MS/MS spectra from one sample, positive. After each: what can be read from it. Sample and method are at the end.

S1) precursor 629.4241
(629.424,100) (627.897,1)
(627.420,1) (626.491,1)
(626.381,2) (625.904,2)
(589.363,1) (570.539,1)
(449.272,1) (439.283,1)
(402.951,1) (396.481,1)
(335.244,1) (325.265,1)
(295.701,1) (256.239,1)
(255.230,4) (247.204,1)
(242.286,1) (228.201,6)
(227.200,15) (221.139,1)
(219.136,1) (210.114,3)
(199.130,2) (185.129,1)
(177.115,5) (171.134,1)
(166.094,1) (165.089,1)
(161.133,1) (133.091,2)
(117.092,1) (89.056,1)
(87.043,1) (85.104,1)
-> Best ion formula, uncertain: C34H61O10+. This scan alone may not settle the call. It comes off at 6.7 min.

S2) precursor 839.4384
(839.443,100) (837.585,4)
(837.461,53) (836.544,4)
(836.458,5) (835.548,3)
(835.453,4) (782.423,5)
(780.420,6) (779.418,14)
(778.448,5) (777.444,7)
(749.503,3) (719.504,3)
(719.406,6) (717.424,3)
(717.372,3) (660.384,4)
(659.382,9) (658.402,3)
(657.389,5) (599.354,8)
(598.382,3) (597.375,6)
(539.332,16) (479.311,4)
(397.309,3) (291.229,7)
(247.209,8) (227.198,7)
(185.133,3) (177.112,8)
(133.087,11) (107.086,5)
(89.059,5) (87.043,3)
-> Best ion formula, uncertain: C41H68NaO16+. This scan alone may not settle the call. It comes off at 6.8 min.

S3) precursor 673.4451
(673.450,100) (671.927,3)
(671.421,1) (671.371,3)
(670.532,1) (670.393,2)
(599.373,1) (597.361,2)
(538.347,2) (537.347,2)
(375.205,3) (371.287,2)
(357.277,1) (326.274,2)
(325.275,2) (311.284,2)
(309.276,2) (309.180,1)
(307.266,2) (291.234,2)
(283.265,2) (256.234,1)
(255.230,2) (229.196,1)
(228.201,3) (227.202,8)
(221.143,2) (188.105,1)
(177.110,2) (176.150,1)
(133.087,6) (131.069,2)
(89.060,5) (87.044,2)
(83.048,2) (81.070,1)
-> Small ions: 89.060 C4H9O2+, 87.044 C4H7O2+, 81.070 C6H9+. Commonly read as 89.060 (polyethylene glycol unit), though other structures fit. It comes off at 6.8 min.

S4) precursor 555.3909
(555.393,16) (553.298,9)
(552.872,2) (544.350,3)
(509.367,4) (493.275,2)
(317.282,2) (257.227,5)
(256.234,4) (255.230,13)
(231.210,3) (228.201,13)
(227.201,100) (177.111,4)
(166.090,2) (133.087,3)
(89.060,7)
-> Small ions: 89.060 C4H9O2+. Candidate ion formulas, none certain: C31H55O8+ (56% of fragment height). It comes off at 6.8 min.

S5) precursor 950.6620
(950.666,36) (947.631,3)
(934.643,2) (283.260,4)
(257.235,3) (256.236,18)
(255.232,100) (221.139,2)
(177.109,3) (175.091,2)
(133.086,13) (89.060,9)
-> Likely CCCCCCCCCCCCCC(=O)OCCOCCOCCOCCOCCOCCOCCOCCOCCOCCOCCOCCOCCOCCOCCOCCO or a close isomer (C46H92O18, [M+NH4]+). It comes off at 6.8 min.
Fragment ions: m/z 950.666 precursor; m/z 255.232 C16H31O2+; m/z 89.060 C4H9O2+
Possible structures for C46H92O18 [M+NH4]+ (probability): CCCCCCCCCCCCCC(=O)OCCOCCOCCOCCOCCOCCOCCOCCOCCOCCOCCOCCOCCOCCOCCOCCO, p=72%; not listed, p=28%

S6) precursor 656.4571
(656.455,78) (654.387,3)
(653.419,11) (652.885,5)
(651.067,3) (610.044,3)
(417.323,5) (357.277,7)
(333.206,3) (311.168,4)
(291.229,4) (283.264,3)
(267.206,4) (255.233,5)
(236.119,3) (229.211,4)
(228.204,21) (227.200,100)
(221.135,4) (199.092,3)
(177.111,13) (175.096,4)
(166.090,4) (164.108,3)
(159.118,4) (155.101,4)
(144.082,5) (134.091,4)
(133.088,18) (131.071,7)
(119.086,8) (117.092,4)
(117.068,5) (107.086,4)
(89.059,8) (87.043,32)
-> Likely CCCCCCCCCCCC(=O)OCCOCCOCCOCCOCCOCCOCCOCCOCCOC(C)=O or a close isomer (C32H62O12, [M+NH4]+). Class: Fatty Acyls. It comes off at 6.8 min.
Fragment ions: m/z 656.455 precursor; m/z 417.323 C23H45O6+; m/z 357.277 C24H37O2+; m/z 311.168 C13H27O8+; m/z 255.233 C16H31O2+; m/z 227.200 C14H27O2+; m/z 119.086 C9H11+; m/z 89.059 C4H9O2+; m/z 87.043 C4H7O2+
Possible structures for C32H62O12 [M+NH4]+ (probability): CCCCCCCCCCCC(=O)OCCOCCOCCOCCOCCOCCOCCOCCOCCOC(C)=O, p=75%; not listed, p=25%

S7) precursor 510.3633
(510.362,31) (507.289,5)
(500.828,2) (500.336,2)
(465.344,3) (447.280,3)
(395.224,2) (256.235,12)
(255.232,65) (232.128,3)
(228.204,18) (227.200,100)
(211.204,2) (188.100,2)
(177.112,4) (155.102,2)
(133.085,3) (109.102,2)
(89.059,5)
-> Best ion formula, uncertain: C25H52NO9+. It comes off at 6.8 min.
Fragment ions: m/z 510.362 precursor; m/z 255.232 C16H31O2+; m/z 227.200 C14H27O2+; m/z 89.059 C4H9O2+
Possible structures for C25H48O9 [M+NH4]+ (probability): CCCCCCCCCCCC(=O)OCCOCCOCCOCCOCCOCC(=O)OC, p=42%; CCCCCCCCCCCC(=O)OCCOCCOCCOCCOCCOCCC(=O)O, p=12%; not listed, p=46%

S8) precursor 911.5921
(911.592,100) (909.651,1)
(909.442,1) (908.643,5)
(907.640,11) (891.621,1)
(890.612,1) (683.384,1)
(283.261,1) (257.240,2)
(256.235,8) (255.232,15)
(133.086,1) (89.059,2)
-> Likely CCCCCCCCCCCCCC(=O)OCCOCCOCCOCCOCCOCCOCCOCCOCCOCCOCCOCCOCCOCCOCCO or a close isomer (C44H88O17, [M+Na]+). It comes off at 6.8 min.

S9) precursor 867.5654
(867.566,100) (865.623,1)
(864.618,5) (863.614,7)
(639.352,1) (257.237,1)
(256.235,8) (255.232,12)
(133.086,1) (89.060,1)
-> Best ion formula, uncertain: C42H84NaO16+. This ion alone may not settle the call. It comes off at 6.8 min.

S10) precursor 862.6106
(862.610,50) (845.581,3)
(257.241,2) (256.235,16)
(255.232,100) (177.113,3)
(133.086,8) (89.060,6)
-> Likely CCCCCCCCCCCCCC(=O)OCCOCCOCCOCCOCCOCCOCCOCCOCCOCCOCCOCCOCCOCCO or a close isomer (C42H84O16, [M+NH4]+). It comes off at 6.8 min.
Fragment ions: m/z 862.610 precursor; m/z 255.232 C16H31O2+; m/z 89.060 C4H9O2+
Possible structures for C42H84O16 [M+NH4]+ (probability): CCCCCCCCCCCCCC(=O)OCCOCCOCCOCCOCCOCCOCCOCCOCCOCCOCCOCCOCCOCCO, p=78%; not listed, p=22%

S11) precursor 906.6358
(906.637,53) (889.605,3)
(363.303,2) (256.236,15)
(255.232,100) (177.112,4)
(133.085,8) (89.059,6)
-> Likely CCCCCCCCCCCCCC(=O)OCCOCCOCCOCCOCCOCCOCCOCCOCCOCCOCCOCCOCCOCCOCCO or a close isomer (C44H88O17, [M+NH4]+). It comes off at 6.8 min.
Fragment ions: m/z 906.637 precursor; m/z 255.232 C16H31O2+; m/z 89.059 C4H9O2+
Possible structures for C44H88O17 [M+NH4]+ (probability): CCCCCCCCCCCCCC(=O)OCCOCCOCCOCCOCCOCCOCCOCCOCCOCCOCCOCCOCCOCCOCCO, p=78%; not listed, p=22%

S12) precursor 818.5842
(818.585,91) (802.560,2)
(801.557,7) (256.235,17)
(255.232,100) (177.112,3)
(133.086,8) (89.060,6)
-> Likely CCCCCCCCCCCCCC(=O)OCCOCCOCCOCCOCCOCCOCCOCCOCCOCCOCCOCCOCCO or a close isomer (C40H80O15, [M+NH4]+). Class: Fatty Acyls. It comes off at 6.8 min.
Fragment ions: m/z 818.585 precursor; m/z 801.557 C40H81O15+; m/z 255.232 C16H31O2+; m/z 89.060 C4H9O2+
Possible structures for C40H80O15 [M+NH4]+ (probability): CCCCCCCCCCCCCC(=O)OCCOCCOCCOCCOCCOCCOCCOCCOCCOCCOCCOCCOCCO, p=78%; not listed, p=22%

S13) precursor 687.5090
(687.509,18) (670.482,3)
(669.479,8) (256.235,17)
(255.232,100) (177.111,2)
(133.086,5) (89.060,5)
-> Best ion formula, uncertain: C35H73O12+. Class: Organooxygen compounds. The selected precursor is its M+2 isotope peak. It comes off at 6.9 min.

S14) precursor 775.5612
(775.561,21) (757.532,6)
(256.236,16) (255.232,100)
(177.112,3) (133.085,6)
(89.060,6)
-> Best ion formula, uncertain: C39H81O14+. The selected precursor is its M+2 isotope peak. It comes off at 6.9 min.

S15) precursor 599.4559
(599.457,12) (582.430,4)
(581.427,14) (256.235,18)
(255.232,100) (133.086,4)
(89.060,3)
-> Best ion formula, uncertain: C31H65O10+. The selected precursor is its M+2 isotope peak. It comes off at 7.0 min.

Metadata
Organism: Homo sapiens
MS platform: maXis impact HD
Preparation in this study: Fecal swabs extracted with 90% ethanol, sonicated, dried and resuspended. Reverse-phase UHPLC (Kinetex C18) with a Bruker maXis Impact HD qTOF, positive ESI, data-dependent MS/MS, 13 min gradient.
Sample metadata: material: stool (fecal swab); extract: 90% ethanol-water; method: reverse-phase C18 LC-MS, maXis Impact HD qTOF
Dataset: American Gut Phase 1 - Metabolomics
Keywords: human, stool, fecal, metabolome
